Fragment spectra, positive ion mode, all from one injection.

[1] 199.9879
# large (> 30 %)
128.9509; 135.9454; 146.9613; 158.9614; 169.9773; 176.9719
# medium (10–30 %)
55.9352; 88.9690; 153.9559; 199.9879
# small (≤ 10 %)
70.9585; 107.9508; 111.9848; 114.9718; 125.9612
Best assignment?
Reads as inorganic or metal-containing ion. Eluted at 7.8 min.

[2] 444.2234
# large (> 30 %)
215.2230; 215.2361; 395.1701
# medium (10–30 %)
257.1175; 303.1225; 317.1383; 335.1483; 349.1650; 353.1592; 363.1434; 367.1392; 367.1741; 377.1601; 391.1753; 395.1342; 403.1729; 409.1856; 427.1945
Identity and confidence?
Reads as calcium adduct ion (CaC18H39NO7Na+). Eluted at 7.9 min.

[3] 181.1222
# large (> 30 %)
181.1223 [C11H17O2+ (precursor)]
# medium (10–30 %)
116.9722; 121.1014 [C9H13+ (C2H4O2 lost)]; 135.1169 [C10H15+ (CH2O2 lost)]; 139.9879; 163.1117 [C11H15O+ (H2O lost)]
# small (≤ 10 %)
56.9656; 81.0705 [C6H9+ (C5H8O2 lost)]; 93.0704 [C7H9+ (C4H8O2 lost)]; 95.0860 [C7H11+ (C4H6O2 lost)]; 107.0859 [C8H11+ (C3H6O2 lost)]; 111.0445 [C6H7O2+ (C5H10 lost)]; 121.0650 [C8H9O+ (C3H8O lost)]; 123.0807 [C8H11O+ (C3H6O lost)]; 125.0599 [C7H9O2+ (C4H8 lost)]; 139.0754 [C8H11O2+ (C3H6 lost)]; 145.1012 [C11H13+ (2 H2O lost)]; 148.9618
What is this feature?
Tentatively Dihydroactinidiolide, CC1(C)CCCC2(C)OC(=O)C=C12 (C11H16O2, [M+H]+). Eluted at 7.9 min.
Ranked candidates for C11H16O2 [M+H]+: 0.66 Dihydroactinidiolide, CC1(C)CCCC2(C)OC(=O)C=C12 | 0.34 something else

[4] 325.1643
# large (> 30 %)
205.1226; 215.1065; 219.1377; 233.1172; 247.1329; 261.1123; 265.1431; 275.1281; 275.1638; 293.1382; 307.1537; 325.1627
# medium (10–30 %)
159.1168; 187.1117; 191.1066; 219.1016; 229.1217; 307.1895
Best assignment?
Mass differences fit H2O to 307.1537, CH4O to 293.1382, C2H4O2 to 265.1431. Small ions: 159.1168 C12H15+. Eluted at 8.0 min.

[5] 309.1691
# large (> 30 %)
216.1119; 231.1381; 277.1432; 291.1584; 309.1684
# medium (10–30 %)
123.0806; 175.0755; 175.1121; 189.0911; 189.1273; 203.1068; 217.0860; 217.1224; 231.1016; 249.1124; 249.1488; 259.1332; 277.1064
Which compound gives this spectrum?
Mass differences fit H2O to 291.1584, CH4O to 277.1432, C2H4O2 to 249.1488. Small ions: 123.0806 C8H11O+. Eluted at 8.0 min.

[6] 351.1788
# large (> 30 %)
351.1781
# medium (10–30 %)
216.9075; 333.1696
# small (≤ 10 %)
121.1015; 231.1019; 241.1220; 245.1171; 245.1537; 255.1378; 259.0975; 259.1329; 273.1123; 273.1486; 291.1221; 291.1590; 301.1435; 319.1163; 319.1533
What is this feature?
Mass differences fit H2O to 333.1696, CH4O to 319.1533, C2H4O2 to 291.1590. Small ions: 121.1015 C9H13+. Eluted at 8.0 min.

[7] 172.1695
# large (> 30 %)
172.1695 [C10H22NO+ (precursor)]
# medium (10–30 %)
116.1073 [C6H14NO+ (piece *N(CCCC)C(C)=O)]; 130.1592 [C8H20N+ (C2H2O lost)]
# small (≤ 10 %)
57.0706 [C4H9+ (piece *CCCC)]; 60.0451 [C2H6NO+ (C8H16 lost)]; 74.0971 [C4H12N+ (C6H10O lost)]; 148.9771
Identity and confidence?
Likely N,N-Dibutylacetamide, CCCCN(CCCC)C(C)=O (C10H21NO, [M+H]+). Eluted at 8.0 min.
Ranked candidates for C10H21NO [M+H]+: 0.71 N,N-Dibutylacetamide, CCCCN(CCCC)C(C)=O | 0.29 something else

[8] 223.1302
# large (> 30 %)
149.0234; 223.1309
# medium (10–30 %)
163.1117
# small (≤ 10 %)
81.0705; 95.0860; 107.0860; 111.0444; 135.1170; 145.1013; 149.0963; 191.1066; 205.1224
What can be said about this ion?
Ion formula probably C11H20NaO3+. A better scan would help confirm this. Much of the strong signal is not assigned to this ion. Eluted at 8.0 min.

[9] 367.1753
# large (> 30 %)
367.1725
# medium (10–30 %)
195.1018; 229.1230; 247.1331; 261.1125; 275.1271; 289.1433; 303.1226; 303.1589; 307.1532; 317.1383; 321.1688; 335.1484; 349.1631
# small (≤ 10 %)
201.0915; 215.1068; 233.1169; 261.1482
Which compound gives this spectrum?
No confident match or formula. Eluted at 8.0 min.

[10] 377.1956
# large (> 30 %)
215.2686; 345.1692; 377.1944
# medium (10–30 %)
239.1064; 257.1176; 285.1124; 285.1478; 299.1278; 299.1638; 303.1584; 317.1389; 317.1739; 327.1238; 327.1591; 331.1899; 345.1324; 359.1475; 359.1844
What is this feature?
Mass differences fit CH2O2 to 331.1899. Eluted at 8.1 min.

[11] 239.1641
# large (> 30 %)
95.0496 [C6H7O+ (C8H16O2 lost)]; 135.1169 [C10H15+ (C4H8O3 lost)]; 175.1482 [C13H19+ (CH2O2 + H2O lost)]; 179.1066 [C11H15O2+ (C3H8O lost)]; 207.1017; 207.1380 [C13H19O2+ (CH4O lost)]; 239.1642 [C14H23O3+ (precursor)]
# medium (10–30 %)
95.0860 [C7H11+ (C7H12O3 lost)]; 97.0653 [C6H9O+ (C8H14O2 lost)]; 107.0859 [C8H11+ (C6H12O3 lost)]; 109.0651 [C7H9O+ (C7H14O2 lost)]; 109.1016 [C8H13+ (C6H10O3 lost)]; 119.0858 [C9H11+ (C5H12O3 lost)]; 121.1014 [C9H13+ (C5H10O3 lost)]; 133.1013 [C10H13+ (C4H10O3 lost)]; 147.1169 [C11H15+ (C3H8O3 lost)]; 193.1590 [C13H21O+ (CH2O2 lost)]; 221.1537 [C14H21O2+ (H2O lost)]
What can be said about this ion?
Ion C14H23O3+, likely [M+H]+ of C14H22O3; structure open. Eluted at 8.1 min.

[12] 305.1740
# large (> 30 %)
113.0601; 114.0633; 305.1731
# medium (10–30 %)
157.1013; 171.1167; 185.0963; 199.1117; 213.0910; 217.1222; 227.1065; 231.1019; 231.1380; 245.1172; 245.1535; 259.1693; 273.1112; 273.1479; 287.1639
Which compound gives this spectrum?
Mass differences fit H2O to 287.1639, CH4O to 273.1479, CH2O2 to 259.1693, C2H4O2 to 245.1535. Small ions: 171.1167 C13H15+, 157.1013 C12H13+, 113.0601 C6H9O2+. Eluted at 8.1 min.

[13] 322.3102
# large (> 30 %)
322.3104 [C21H40NO+ (precursor)]
# medium (10–30 %)
86.0970 [C5H12N+]; 196.2061 [C13H26N+ (C8H14O lost)]
# small (≤ 10 %)
69.0706 [C5H9+]; 72.0814 [C4H10N+]; 95.0859 [C7H11+]; 107.0860 [C8H11+]; 108.0894; 210.2217 [C14H28N+ (C7H12O lost)]; 216.0058; 216.0190; 222.2216 [C15H28N+ (C6H12O lost)]; 259.1690; 272.1723; 287.1641; 290.1388; 290.1816; 305.1738
Best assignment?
Ion formula probably C21H40NO+. A better scan would help confirm this. Eluted at 8.2 min.

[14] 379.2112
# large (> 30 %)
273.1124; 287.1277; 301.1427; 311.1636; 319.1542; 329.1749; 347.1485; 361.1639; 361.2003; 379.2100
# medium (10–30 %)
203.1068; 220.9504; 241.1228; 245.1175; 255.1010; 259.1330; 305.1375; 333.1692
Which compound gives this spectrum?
Mass differences fit C2H6O to 333.1692. Eluted at 8.2 min.

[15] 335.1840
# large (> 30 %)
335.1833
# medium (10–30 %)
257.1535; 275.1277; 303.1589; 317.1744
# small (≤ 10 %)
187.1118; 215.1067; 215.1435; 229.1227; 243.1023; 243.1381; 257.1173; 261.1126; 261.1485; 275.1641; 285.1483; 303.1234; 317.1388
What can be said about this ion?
Mass differences fit H2O to 317.1744, CH4O to 303.1589, C2H4O2 to 275.1641. Eluted at 8.2 min.

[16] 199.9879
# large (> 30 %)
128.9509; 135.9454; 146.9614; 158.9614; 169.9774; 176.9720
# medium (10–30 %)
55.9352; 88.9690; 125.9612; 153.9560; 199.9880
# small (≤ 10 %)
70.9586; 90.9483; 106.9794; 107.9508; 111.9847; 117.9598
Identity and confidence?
Reads as inorganic or metal-containing ion. Eluted at 8.3 min.

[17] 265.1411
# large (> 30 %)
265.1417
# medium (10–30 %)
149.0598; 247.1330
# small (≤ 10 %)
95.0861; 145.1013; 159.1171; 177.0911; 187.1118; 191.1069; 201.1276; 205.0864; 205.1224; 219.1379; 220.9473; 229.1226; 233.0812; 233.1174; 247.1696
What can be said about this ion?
Small ions: 95.0861 C7H11+. Eluted at 8.3 min.

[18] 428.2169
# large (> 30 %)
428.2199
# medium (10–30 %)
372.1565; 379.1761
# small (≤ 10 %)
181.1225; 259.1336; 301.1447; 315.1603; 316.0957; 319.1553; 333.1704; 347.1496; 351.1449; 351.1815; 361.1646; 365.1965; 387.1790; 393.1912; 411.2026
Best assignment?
Reads as metal adduct ion. Eluted at 8.3 min.

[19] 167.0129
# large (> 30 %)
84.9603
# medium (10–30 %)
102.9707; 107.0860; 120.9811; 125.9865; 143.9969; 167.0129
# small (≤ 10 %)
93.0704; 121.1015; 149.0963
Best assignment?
Reads as inorganic or metal-containing ion. Eluted at 8.3 min.

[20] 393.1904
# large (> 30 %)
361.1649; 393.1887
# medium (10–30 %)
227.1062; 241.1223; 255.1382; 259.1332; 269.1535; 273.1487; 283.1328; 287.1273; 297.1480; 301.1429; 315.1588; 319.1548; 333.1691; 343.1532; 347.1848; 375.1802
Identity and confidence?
Mass differences fit H2O to 375.1802, CH4O to 361.1649, CH2O2 to 347.1848, C2H4O2 to 333.1691. Eluted at 8.3 min.

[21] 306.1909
# large (> 30 %)
265.1411; 275.1489 [C13H23O6+ (CH5N lost)]
# medium (10–30 %)
115.0757 [C6H11O2+ (C8H17NO4 lost)]; 129.0912 [C7H13O2+ (C7H15NO4 lost)]; 151.0754 [C9H11O2+ (C5H17NO4 lost)]; 165.0911 [C10H13O2+ (C4H15NO4 lost)]; 197.1173 [C11H17O3+ (C3H11NO3 lost)]; 216.8349
# small (≤ 10 %)
119.0857 [C9H11+ (C5H17NO6 lost)]; 137.0962 [C9H13O+ (C5H15NO5 lost)]; 183.1016; 193.0860 [C11H13O3+ (C3H15NO3 lost)]; 215.1278 [C11H19O4+ (C3H9NO2 lost)]; 216.8216; 229.1434 [C12H21O4+ (C2H7NO2 lost)]; 257.1384 [C13H21O5+ (CH7NO lost)]
Identity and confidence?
Ion C14H28NO6+, likely [M+NH4]+ of C14H24O6; structure open. A better scan would help confirm this. Eluted at 8.4 min.

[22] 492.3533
# large (> 30 %)
284.2948 [C18H38NO+]; 302.3058 [C18H40NO2+ (C7H10O6 lost)]; 492.3522 [C25H50NO8+ (precursor)]
# medium (10–30 %)
60.0451 [C2H6NO+]; 326.3054 [C20H40NO2+ (C5H10O6 lost)]; 367.3083; 456.3302
# small (≤ 10 %)
73.8962; 81.0705 [C6H9+]; 102.0552 [C4H8NO2+]; 109.0651 [C7H9O+]; 121.0648 [C8H9O+]; 145.1014 [C11H13+]; 161.0962 [C11H13O+]; 272.1353 [C9H22NO8+]; 457.2213; 474.2561; 474.3473
What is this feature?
Ion C25H50NO8+, likely [M+H]+ of C25H49NO8; structure open. A better scan would help confirm this. Eluted at 8.5 min.

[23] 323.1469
# large (> 30 %)
323.1469 [C15H24NaO6+ (precursor)]
# medium (10–30 %)
81.0705 [C6H9+]; 109.0652 [C7H9O+]
# small (≤ 10 %)
121.1014 [C9H13+]; 159.1172 [C12H15+ (C3H9NaO6 lost)]; 161.0961 [C11H13O+ (C4H11NaO5 lost)]; 175.1120 [C12H15O+ (C3H9NaO5 lost)]; 203.1068 [C13H15O2+ (C2H9NaO4 lost)]; 217.1227 [C14H17O2+ (CH7NaO4 lost)]; 231.1016 [C14H15O3+ (CH9NaO3 lost)]; 245.1175 [C15H17O3+ (H7NaO3 lost)]; 245.1538; 249.1106 [C12H18NaO4+ (C3H6O2 lost)]; 263.1280 [C15H19O4+ (H5NaO2 lost)]; 263.1644; 291.1590; 305.1748; 305.2111
Which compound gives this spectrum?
Ion C15H24NaO6+, likely [M+Na]+ of C15H24O6; structure open. Eluted at 8.5 min.

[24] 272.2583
# large (> 30 %)
272.2584 [C16H34NO2+ (precursor)]
# medium (10–30 %)
104.0711 [C4H10NO2+ (C12H24 lost)]; 254.2116
# small (≤ 10 %)
57.0707 [C4H9+]; 58.0659 [C3H8N+]; 71.0862 [C5H11+]; 81.0704 [C6H9+ (C10H25NO2 lost)]; 85.1018 [C6H13+ (C10H21NO2 lost)]; 95.0862 [C7H11+ (C9H23NO2 lost)]; 111.0808 [C7H11O+ (C9H23NO lost)]; 139.0755; 191.1795 [C14H23+ (C2H11NO2 lost)]; 195.1381; 208.2063 [C14H26N+ (C2H8O2 lost)]; 217.1155; 223.1331; 241.1434; 255.1591
What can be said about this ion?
Ion C16H34NO2+, likely [M+H]+ of C16H33NO2; structure open. Eluted at 8.5 min.
Ranked candidates for C16H33NO2 [M+H]+: 0.42 2-(Dodecyldimethylammonio)acetate, CCCCCCCCCCCC[N+](C)(C)CC(=O)[O-] | 0.58 something else

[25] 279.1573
# large (> 30 %)
279.1575 [C14H24NaO4+ (precursor)]
# medium (10–30 %)
219.1016; 219.1379 [C14H19O2+ (H5NaO2 lost)]; 223.1328 [C13H19O3+ (CH5NaO lost)]; 247.1329; 251.1646
# small (≤ 10 %)
119.0858 [C9H11+ (C5H13NaO4 lost)]; 159.0806 [C11H11O+ (C3H13NaO3 lost)]; 159.1169 [C12H15+ (C2H9NaO4 lost)]; 173.1325 [C13H17+ (CH7NaO4 lost)]; 187.1118 [C13H15O+ (CH9NaO3 lost)]; 201.1275 [C14H17O+ (H7NaO3 lost)]; 205.1224 [C13H17O2+ (CH7NaO2 lost)]; 220.9551; 229.1223; 233.1538; 247.0962; 261.1487
Which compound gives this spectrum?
Ion formula probably C14H24NaO4+. Another ion of the same compound would help confirm this. Eluted at 8.5 min.

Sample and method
Source given for the study: environmental samples
Study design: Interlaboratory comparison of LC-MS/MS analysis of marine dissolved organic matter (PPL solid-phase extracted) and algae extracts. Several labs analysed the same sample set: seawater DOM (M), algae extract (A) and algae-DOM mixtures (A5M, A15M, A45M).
Material: algae extract 15% in marine DOM
Extract: PPL solid-phase extraction
Method: laboratory 8
Title: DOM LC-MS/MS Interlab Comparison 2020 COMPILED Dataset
